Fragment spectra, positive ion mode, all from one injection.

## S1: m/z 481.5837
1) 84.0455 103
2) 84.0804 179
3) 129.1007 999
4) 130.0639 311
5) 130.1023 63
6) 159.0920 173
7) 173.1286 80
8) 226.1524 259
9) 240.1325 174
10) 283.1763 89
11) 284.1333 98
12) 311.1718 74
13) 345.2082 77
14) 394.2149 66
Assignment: Small ions: 84.0804 C5H10N+. Possible markers: 84.0804 (lysine or pipecolate immonium). Elutes at 3.0 min.

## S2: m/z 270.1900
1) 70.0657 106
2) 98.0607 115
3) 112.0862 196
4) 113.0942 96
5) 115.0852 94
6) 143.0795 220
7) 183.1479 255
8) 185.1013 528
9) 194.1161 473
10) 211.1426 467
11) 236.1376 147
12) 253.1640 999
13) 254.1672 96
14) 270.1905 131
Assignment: Precursor loses NH3 to 253.1640. Small ions: 112.0862 C5H10N3+, 98.0607 C5H8NO+, 70.0657 C4H8N+. Ranked ion formulas (unconfirmed): C10H25N5NaO2+, score 0.10. Elutes at 3.1 min.

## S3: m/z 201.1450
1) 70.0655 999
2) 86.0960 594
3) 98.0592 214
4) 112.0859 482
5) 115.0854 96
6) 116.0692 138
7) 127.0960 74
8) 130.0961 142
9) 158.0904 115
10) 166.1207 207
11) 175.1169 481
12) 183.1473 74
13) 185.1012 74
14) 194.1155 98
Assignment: No annotation. Elutes at 3.1 min.

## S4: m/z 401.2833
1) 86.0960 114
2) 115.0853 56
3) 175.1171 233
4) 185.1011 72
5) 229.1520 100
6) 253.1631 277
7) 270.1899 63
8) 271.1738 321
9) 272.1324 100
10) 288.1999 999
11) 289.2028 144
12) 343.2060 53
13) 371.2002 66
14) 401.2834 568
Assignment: Ranked ion formulas (unconfirmed): C21H41N2O3S+, score 0.52. If right, neutral C21H40N2O3S, [M+H]+. If C21H41N2O3S+: fragment formulas: 288.1999 C15H30NO2S+, 272.1324 C13H22NO3S+, 271.1738 C15H27O2S+, 270.1899 C15H28NOS+, 253.1631 C15H25OS+, 86.0960 C5H12N+. Elutes at 3.1 min.

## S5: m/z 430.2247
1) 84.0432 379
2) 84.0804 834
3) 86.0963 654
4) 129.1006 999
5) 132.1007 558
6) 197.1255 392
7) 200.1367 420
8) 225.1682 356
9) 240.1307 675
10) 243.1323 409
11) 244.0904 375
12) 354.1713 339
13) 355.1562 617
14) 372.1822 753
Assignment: Small ions: 86.0963 C5H12N+, 84.0804 C5H10N+. Possible markers: 86.0963 (leucine or isoleucine immonium), 84.0804 (lysine or pipecolate immonium). Elutes at 3.1 min.

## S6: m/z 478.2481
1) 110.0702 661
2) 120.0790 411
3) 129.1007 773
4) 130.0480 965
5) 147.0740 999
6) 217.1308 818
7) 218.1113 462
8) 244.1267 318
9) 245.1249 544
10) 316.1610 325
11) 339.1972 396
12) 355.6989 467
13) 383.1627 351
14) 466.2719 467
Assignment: No confident match or formula. Elutes at 3.1 min.

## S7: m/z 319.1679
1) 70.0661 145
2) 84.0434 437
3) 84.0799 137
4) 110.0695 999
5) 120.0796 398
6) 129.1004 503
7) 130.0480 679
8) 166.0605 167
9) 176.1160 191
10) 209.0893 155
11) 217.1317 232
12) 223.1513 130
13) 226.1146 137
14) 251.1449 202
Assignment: Small ions: 84.0799 C5H10N+, 70.0661 C4H8N+. Elutes at 3.1 min.

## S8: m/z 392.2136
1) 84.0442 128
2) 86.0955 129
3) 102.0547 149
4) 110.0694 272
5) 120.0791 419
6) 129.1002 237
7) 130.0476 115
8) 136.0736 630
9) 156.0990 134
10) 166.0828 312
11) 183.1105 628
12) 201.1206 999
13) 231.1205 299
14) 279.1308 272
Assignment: Small ions: 102.0547 C4H8NO2+, 86.0955 C5H12N+, 84.0442 C4H6NO+. Elutes at 3.2 min.

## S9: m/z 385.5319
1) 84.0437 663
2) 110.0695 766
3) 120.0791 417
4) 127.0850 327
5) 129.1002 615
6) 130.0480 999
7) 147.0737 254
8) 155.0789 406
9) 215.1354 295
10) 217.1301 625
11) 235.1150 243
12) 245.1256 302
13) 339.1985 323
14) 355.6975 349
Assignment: Small ions: 84.0437 C4H6NO+. Possible markers: 84.0437 (glutamate or glutamine fragment). Elutes at 3.2 min.

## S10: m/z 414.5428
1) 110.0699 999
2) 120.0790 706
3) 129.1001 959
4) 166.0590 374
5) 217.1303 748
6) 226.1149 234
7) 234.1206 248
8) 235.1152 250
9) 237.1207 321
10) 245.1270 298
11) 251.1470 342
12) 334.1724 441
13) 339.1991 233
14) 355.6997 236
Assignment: No confident match or formula. Elutes at 3.2 min.

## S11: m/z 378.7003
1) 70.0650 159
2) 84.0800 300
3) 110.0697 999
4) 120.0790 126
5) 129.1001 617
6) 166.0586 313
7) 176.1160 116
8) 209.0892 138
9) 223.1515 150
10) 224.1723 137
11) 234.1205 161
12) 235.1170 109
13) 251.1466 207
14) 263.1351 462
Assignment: Small ions: 84.0800 C5H10N+, 70.0650 C4H8N+. Possible markers: 84.0800 (lysine or pipecolate immonium), 70.0650 (proline immonium). Elutes at 3.2 min.

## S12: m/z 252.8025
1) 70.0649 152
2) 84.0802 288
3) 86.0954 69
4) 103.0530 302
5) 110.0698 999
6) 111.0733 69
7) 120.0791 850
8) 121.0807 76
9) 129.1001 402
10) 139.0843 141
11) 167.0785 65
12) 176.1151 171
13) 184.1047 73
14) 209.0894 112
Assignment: Unknown. Elutes at 3.2 min.

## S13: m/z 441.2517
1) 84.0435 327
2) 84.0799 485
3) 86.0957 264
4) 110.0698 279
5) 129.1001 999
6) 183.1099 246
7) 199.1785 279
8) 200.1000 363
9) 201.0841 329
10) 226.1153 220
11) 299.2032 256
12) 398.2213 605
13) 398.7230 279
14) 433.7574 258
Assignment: Small ions: 86.0957 C5H12N+, 84.0799 C5H10N+, 84.0435 C4H6NO+. Possible markers: 86.0957 (leucine or isoleucine immonium), 84.0799 (lysine or pipecolate immonium), 84.0435 (glutamate or glutamine fragment). Elutes at 3.2 min.

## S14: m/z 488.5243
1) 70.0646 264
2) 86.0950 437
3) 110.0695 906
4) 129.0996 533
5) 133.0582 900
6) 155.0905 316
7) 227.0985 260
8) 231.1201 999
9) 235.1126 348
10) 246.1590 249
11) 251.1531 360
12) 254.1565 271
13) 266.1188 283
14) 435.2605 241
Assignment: Small ions: 70.0646 C4H8N+. Possible markers: 70.0646 (proline immonium). Elutes at 3.3 min.

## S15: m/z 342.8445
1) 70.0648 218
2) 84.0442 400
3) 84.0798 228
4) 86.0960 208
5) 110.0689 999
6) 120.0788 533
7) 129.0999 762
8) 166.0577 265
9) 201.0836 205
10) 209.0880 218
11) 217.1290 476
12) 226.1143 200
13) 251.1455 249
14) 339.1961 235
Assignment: Small ions: 86.0960 C5H12N+, 84.0798 C5H10N+, 84.0442 C4H6NO+, 70.0648 C4H8N+. Possible markers: 86.0960 (leucine or isoleucine immonium), 84.0798 (lysine or pipecolate immonium), 84.0442 (glutamate or glutamine fragment). Elutes at 3.3 min.

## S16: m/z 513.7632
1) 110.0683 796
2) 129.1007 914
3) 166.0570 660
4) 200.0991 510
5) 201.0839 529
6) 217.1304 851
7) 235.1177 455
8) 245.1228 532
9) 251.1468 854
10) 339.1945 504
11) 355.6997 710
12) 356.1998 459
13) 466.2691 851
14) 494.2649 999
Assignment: Not annotated. Elutes at 3.3 min.

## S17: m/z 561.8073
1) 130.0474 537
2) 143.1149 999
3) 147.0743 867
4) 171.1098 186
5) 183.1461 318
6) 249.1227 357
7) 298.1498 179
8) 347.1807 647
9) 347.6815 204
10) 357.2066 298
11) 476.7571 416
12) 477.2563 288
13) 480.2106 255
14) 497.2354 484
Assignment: No confident match or formula. Elutes at 3.3 min.

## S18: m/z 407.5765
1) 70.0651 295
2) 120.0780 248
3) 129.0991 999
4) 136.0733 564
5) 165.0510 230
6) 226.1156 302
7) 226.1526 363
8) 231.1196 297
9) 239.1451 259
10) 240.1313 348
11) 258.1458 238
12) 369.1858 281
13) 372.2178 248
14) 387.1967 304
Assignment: Small ions: 70.0651 C4H8N+. Possible markers: 70.0651 (proline immonium). Elutes at 3.3 min.

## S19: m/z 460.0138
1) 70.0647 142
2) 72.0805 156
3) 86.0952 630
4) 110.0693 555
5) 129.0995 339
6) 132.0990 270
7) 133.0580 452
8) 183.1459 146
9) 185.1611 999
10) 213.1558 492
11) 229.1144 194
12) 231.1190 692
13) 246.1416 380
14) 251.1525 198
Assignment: Small ions: 72.0805 C4H10N+, 70.0647 C4H8N+. Elutes at 3.3 min.

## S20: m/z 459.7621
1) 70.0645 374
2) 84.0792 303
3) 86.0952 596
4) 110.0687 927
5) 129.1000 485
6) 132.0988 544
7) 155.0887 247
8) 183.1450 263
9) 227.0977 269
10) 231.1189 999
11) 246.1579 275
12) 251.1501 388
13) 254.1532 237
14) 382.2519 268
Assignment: Small ions: 70.0645 C4H8N+. Possible markers: 70.0645 (proline immonium). Elutes at 3.3 min.

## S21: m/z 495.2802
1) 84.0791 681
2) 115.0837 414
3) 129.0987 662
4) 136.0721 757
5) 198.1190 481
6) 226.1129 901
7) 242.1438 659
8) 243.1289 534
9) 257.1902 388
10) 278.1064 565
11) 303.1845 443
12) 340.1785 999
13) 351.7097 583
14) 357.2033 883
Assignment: Unknown. Elutes at 3.4 min.

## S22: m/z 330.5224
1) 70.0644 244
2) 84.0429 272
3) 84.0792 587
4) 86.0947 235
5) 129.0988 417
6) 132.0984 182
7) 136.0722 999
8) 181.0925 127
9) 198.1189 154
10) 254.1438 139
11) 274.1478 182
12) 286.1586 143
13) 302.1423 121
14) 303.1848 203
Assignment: Small ions: 70.0644 C4H8N+. Possible markers: 70.0644 (proline immonium). Elutes at 3.4 min.

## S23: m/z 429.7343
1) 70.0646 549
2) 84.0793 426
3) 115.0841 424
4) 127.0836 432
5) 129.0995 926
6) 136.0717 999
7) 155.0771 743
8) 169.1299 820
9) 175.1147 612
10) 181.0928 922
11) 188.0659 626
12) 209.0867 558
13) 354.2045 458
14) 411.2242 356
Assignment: Small ions: 70.0646 C4H8N+. Possible markers: 70.0646 (proline immonium). Elutes at 3.4 min.

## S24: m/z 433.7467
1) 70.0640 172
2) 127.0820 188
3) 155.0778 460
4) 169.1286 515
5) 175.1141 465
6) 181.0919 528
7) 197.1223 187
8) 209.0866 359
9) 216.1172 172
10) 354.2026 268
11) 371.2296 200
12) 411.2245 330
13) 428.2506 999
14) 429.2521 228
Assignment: Small ions: 70.0640 C4H8N+. Possible markers: 70.0640 (proline immonium). Elutes at 3.4 min.

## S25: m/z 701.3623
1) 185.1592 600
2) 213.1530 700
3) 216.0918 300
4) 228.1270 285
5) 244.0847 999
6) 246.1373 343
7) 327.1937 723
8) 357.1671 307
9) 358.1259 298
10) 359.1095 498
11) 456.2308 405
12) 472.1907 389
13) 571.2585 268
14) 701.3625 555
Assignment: Ranked ion formulas (unconfirmed): C40H51FN4O4P+, score 0.33; C38H52ClF2N4O4+, score 0.18. Elutes at 3.5 min.

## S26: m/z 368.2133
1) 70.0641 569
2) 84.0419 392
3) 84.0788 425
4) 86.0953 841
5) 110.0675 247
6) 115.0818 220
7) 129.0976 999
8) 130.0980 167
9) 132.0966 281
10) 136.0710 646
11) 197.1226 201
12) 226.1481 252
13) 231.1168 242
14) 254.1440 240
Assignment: Peaks explained: 86.0953 C5H12N+, 70.0641 C4H8N+. Tentative composition C22H27FN3O+. Some main peaks are unassigned, so the spectrum may be mixed. Elutes at 3.6 min.

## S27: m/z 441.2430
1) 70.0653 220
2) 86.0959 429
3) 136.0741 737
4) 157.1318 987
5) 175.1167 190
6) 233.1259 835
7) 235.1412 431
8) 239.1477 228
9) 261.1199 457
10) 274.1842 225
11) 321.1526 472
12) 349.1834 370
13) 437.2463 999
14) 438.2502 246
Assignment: Small ions: 86.0959 C5H12N+, 70.0653 C4H8N+. Possible markers: 86.0959 (leucine or isoleucine immonium), 70.0653 (proline immonium). Elutes at 3.7 min.

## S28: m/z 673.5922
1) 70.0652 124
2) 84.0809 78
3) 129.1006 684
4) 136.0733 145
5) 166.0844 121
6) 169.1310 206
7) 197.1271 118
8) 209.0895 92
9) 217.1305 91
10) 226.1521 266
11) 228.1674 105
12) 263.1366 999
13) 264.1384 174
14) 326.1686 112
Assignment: Small ions: 84.0809 C5H10N+, 70.0652 C4H8N+. Elutes at 3.7 min.

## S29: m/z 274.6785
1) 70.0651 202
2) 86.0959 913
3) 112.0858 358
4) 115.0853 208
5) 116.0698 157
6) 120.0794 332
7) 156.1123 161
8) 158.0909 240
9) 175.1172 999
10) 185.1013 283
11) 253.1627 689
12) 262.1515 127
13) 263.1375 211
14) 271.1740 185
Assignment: Small ions: 70.0651 C4H8N+. Possible markers: 70.0651 (proline immonium). Elutes at 3.7 min.

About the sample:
Source given for the study: food metagenome
MS platform: maXis
Method: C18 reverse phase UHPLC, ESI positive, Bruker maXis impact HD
Material: Cheese_sheep_soft
Extract: ethanol-water (19:1)
Setting: solid material, frozen
Data set: GFOP - Food - Beverage - Data set 1
Accession: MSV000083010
